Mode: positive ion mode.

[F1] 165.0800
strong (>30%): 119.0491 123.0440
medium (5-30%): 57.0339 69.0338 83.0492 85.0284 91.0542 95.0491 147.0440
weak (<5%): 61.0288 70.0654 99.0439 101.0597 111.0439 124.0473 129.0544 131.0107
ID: By mass alone: 123.0440 C7H7O2+, 95.0491 C6H7O+, 91.0542 C7H7+, 57.0339 C3H5O+. Elutes at 0.3 min.

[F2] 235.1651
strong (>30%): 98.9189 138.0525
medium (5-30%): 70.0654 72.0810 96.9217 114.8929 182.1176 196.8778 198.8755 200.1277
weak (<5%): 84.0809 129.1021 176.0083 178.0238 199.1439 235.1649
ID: Tentative composition C10H23N2O4+. Much of the strong signal is not assigned to this ion. Elutes at 0.3 min.

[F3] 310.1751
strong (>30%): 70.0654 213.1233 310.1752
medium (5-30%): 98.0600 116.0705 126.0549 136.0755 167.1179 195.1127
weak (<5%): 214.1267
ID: [M+H]+ of C15H23N3O4; probably Pro-Pro-Pro, O=C(O)C1CCCN1C(=O)C1CCCN1C(=O)C1CCCN1 or a near isomer. Class: Polypeptides. (p = 0.79). Elutes at 0.4 min.
Ranked candidates for C15H23N3O4 [M+H]+: Pro-Pro-Pro, O=C(O)C1CCCN1C(=O)C1CCCN1C(=O)C1CCCN1: 0.79 | other: 0.21
Peak formulas, by exact mass: 70.0654 = C4H8N+ | 98.0600 = C5H8NO+ | 116.0705 = C5H10NO2+ | 126.0549 = C6H8NO2+ | 136.0755 = C8H10NO+ | 167.1179 = C9H15N2O+ | 195.1127 = C10H15N2O2+ | 213.1233 = C10H17N2O3+ loss of C5H7NO | 310.1752 = precursor

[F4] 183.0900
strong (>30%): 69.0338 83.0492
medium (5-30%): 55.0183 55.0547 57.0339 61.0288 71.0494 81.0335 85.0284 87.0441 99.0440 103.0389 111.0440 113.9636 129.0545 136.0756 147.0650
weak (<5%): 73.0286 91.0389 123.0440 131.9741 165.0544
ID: By mass alone: 136.0756 C8H10NO+, 129.0545 C6H9O3+, 111.0440 C6H7O2+, 61.0288 C2H5O2+, 55.0547 C4H7+. Elutes at 0.3 min.

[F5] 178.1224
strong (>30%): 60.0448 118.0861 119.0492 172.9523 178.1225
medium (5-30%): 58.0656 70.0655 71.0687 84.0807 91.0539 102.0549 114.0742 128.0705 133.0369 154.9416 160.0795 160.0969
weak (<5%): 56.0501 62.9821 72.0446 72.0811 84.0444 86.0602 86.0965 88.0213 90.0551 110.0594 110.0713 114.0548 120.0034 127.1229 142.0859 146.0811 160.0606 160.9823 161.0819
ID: C11H16NO+; most likely C11H15NO as [M+H]+. No structure assigned. Elutes at 0.3 min.

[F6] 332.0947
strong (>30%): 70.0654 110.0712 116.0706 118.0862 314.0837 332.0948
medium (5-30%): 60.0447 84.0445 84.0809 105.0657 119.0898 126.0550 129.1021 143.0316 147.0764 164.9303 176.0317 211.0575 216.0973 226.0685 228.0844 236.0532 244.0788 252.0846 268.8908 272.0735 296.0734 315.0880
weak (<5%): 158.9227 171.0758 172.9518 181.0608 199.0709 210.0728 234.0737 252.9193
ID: [M+Na]+ of C11H19NO9; probably N-acetylneuraminate, CC(=O)NC1C(O)CC(O)(C(=O)O)OC1C(O)C(O)CO or a near isomer. (p = 0.75). Elutes at 0.3 min.
Ranked candidates for C11H19NO9 [M+Na]+: N-acetylneuraminate, CC(=O)NC1C(O)CC(O)(C(=O)O)OC1C(O)C(O)CO: 0.24 | CC(=O)N(O)C1C(O)CC(O)(C(=O)O)OC1CC(O)CO: 0.08 | CC(=O)NC1C(O)CC(O)(C(=O)O)OC(C(O)CO)C1O: 0.08 | CC(=O)NC(O)(CC(=O)C(=O)O)CC(O)C(O)C(O)CO: 0.05 | CC(=O)NC1C(O)CC(O)(C(=O)O)OC(CO)C(O)C1O: 0.04 | other: 0.51
Peak formulas, by exact mass: 60.0447 = C2H6NO+ | 70.0654 = C4H8N+ | 84.0445 = C4H6NO+ | 84.0809 = C5H10N+ | 116.0706 = C5H10NO2+ | 118.0862 = C5H12NO2+ | 126.0550 = C6H8NO2+ | 143.0316 = C4H8NaO4+ | 210.0728 = C8H13NNaO4+ | 211.0575 = C8H12NaO5+ | 226.0685 = C8H13NNaO5+ | 228.0844 = C8H15NNaO5+ | 244.0788 = C8H15NNaO6+ loss of C3H4O3 | 252.0846 = C10H15NNaO5+ loss of CH4O4 | 272.0735 = C9H15NNaO7+ loss of C2H4O2 | 314.0837 = C11H17NNaO8+ loss of H2O | 332.0948 = precursor

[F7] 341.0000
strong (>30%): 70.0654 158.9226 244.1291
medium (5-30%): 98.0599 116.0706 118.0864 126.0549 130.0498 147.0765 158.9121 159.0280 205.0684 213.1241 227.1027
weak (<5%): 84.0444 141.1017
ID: By mass alone: 130.0498 C5H8NO3+, 126.0549 C6H8NO2+, 118.0864 C5H12NO2+, 116.0706 C5H10NO2+, 98.0599 C5H8NO+, 70.0654 C4H8N+. Often a marker: 70.0654 (proline immonium); isomers are possible. Elutes at 0.3 min.

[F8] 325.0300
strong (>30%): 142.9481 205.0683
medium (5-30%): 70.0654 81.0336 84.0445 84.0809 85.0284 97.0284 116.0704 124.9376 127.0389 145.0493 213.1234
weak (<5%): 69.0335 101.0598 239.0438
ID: By mass alone: 127.0389 C6H7O3+, 116.0704 C5H10NO2+, 97.0284 C5H5O2+, 85.0284 C4H5O2+, 84.0809 C5H10N+, 84.0445 C4H6NO+, 81.0336 C5H5O+, 70.0654 C4H8N+. Often a marker: 70.0654 (proline immonium); isomers are possible. Elutes at 0.3 min.

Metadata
Sample origin: Homo sapiens
MS platform: Q Exactive
Study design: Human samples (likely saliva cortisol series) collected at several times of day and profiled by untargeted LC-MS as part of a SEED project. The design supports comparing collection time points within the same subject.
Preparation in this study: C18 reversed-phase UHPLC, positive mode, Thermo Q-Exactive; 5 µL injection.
Time: 16:00
Method: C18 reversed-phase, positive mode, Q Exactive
Project: SEED - - part 1 Jan 2018
